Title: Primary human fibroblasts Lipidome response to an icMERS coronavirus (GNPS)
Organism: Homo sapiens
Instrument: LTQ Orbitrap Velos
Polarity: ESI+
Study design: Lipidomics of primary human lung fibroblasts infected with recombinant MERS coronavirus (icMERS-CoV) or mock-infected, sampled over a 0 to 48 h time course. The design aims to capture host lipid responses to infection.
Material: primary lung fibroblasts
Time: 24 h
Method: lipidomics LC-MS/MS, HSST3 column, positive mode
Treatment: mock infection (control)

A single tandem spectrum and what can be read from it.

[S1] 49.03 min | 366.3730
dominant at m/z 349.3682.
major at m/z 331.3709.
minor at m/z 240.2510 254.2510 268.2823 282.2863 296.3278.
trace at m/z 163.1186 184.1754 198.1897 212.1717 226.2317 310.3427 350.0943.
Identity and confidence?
Ion C24H48NO+, likely [M+H]+ of C24H47NO; structure open. Class: Fatty Acyls. A better scan would help confirm this. Confidence 0.91.
Fragment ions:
  296.3278 C20H42N+
